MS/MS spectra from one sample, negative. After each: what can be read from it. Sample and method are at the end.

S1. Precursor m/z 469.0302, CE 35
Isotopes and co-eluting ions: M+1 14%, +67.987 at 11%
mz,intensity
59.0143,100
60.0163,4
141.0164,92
Reads as salt cluster ion (C12H18O12Na5-). Estimated probability 0.92. It comes off at 12.5 min.

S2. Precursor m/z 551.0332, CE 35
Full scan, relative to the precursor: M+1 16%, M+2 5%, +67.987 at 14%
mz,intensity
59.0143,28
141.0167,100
Reads as salt cluster ion (C14H21O14Na6-). Estimated probability 0.94. It comes off at 12.3 min.

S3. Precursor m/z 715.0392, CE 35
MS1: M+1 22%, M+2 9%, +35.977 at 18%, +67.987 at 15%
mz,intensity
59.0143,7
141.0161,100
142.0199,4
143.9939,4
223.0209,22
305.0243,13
Reads as salt cluster ion (C18H27O18Na8-). Estimated probability 0.56. It comes off at 11.6 min.

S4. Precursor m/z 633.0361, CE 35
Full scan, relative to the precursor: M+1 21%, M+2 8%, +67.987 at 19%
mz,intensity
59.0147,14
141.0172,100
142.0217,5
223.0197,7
Reads as salt cluster ion (C16H24O16Na7-). Estimated probability 0.83. It comes off at 12.1 min.

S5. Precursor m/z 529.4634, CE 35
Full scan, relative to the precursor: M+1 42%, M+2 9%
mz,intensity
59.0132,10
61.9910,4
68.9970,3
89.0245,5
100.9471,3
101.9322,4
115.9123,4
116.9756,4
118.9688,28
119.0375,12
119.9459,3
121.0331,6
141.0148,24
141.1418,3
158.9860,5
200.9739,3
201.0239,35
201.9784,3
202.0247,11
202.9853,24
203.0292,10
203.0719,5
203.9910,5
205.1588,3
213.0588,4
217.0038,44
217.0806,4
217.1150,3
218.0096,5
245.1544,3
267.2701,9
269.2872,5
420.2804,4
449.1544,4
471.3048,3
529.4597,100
Fragments with one fitting formula: 89.0245 C3H5O3-, 59.0132 C2H3O2-. It comes off at 12.6 min.

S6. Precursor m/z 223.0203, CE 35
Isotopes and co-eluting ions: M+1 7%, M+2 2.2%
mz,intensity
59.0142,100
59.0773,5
Ranked ion formulas (unconfirmed): C5H7N2O8-, score 0.41; C7H12O4PS-, score 0.25. It comes off at 12.0 min.

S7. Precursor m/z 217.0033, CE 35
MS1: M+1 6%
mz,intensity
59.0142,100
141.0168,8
Fragments with one fitting formula: 59.0142 C2H3O2-. Ranked ion formulas (unconfirmed): C4H11O6P2-, score 0.35; C5H5N4O4S-, score 0.23. It comes off at 11.7 min.

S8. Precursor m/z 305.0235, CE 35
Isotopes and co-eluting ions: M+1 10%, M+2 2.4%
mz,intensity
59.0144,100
Reads as salt cluster ion (C8H12O8Na3-). Estimated probability 0.97. It comes off at 12.4 min.

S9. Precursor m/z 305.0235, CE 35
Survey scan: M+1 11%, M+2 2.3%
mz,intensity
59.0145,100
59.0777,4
Reads as salt cluster ion (C8H12O8Na3-). Estimated probability 0.97. It comes off at 12.9 min.

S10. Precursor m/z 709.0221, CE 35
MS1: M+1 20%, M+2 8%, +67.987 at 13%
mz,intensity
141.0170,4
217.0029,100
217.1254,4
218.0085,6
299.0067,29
Unassigned. It comes off at 12.8 min.

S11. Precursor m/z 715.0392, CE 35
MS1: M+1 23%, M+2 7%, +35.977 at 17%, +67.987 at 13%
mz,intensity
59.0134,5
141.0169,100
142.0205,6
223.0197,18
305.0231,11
Reads as salt cluster ion (C18H27O18Na8-). Estimated probability 0.65. It comes off at 12.2 min.

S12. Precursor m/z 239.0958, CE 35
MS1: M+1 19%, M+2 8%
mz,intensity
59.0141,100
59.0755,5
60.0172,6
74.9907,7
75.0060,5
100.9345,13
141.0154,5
Fragments with one fitting formula: 59.0141 C2H3O2-. Ranked ion formulas (unconfirmed): C9H19O5S-, score 0.25. It comes off at 12.9 min.

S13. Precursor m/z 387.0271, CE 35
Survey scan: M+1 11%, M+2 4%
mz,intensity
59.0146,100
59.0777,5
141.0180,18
Reads as salt cluster ion (C10H15O10Na4-). Estimated probability 0.80. It comes off at 12.4 min.

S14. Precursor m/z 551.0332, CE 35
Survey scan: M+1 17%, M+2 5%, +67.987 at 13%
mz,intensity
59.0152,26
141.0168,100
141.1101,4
Reads as salt cluster ion (C14H21O14Na6-). Estimated probability 0.94. It comes off at 11.8 min.

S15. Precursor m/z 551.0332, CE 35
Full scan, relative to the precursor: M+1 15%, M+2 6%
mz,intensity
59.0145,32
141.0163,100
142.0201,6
Reads as salt cluster ion (C14H21O14Na6-). Estimated probability 0.94. It comes off at 12.9 min.

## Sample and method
Mass spectrometer: Agilent 6530 QTOF
Run type: pooled QC
Method: lipidomics, negative mode, reversed phase C18, Agilent 6530 QTOF
This injection: chromatography: Reversed phase; Agilent ZORBAX Eclipse Plus C18 (50 x 2.1mm,1.8um); sample source: Serum; material: Blood (serum)
Project: A multi-omic census reveals obesity-associated microRNA miR-let-7 as novel instigator of adipose mitochondrial dysfunction and of intergenerational metabolic decline.
